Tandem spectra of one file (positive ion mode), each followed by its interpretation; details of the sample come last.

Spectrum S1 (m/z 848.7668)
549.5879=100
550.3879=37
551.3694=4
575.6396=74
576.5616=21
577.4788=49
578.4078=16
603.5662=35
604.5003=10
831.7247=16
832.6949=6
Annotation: Best ion formula, uncertain: C53H102NO6+. Retention time: 27.5 min.

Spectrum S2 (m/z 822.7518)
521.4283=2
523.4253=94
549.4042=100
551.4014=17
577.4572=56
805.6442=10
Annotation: Composition C51H100NO6+; not identified further. This scan alone may not settle the call. Some main peaks are unassigned, so the spectrum may be mixed. Retention time: 27.6 min.

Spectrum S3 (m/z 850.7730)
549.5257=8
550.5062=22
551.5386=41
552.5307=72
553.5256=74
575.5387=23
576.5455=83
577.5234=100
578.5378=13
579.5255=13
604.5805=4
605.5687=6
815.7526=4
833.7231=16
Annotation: Composition C53H102NO6+; not identified further. What was isolated is the M+2 isotope of that ion. Retention time: 27.7 min.

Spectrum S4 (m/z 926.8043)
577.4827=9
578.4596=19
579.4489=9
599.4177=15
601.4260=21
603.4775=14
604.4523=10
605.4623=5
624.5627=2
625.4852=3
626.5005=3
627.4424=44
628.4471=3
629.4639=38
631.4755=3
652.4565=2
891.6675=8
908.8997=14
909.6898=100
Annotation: Composition C59H106NO6+; not identified further. What was isolated is the M+2 isotope of that ion. Retention time: 27.7 min.

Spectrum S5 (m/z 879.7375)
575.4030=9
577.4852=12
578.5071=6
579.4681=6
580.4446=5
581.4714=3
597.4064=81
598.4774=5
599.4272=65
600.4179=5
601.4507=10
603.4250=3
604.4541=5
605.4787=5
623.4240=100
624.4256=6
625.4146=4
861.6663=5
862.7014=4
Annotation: Composition C55H100NaO6+; not identified further. This scan alone may not settle the call. Retention time: 27.6 min.

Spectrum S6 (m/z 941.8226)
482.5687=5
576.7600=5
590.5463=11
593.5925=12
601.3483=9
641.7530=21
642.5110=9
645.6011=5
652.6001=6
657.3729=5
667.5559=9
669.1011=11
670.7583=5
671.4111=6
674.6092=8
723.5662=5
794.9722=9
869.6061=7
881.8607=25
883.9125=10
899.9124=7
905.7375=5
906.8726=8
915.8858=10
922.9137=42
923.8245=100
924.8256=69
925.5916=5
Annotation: Best ion formula, uncertain: C59H109N2O6+. This ion alone may not settle the call. Retention time: 27.7 min.

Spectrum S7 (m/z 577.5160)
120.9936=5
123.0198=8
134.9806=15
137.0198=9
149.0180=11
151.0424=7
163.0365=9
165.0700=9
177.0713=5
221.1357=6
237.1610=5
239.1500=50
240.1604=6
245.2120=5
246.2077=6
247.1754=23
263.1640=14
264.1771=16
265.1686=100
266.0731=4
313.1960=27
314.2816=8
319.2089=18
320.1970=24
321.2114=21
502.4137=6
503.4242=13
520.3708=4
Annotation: Composition C37H69O4+; not identified further. This scan alone may not settle the call. Some main peaks are unassigned, so the spectrum may be mixed. Retention time: 27.6 min.

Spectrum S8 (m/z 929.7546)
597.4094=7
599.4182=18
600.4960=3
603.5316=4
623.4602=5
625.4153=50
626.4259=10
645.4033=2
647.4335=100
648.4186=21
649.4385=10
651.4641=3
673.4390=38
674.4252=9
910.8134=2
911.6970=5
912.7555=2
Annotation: Composition C59H102NaO6+; not identified further. This scan alone may not settle the call. Retention time: 27.5 min.

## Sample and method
Species: Homo sapiens
Instrument: LTQ Velos ETD
Study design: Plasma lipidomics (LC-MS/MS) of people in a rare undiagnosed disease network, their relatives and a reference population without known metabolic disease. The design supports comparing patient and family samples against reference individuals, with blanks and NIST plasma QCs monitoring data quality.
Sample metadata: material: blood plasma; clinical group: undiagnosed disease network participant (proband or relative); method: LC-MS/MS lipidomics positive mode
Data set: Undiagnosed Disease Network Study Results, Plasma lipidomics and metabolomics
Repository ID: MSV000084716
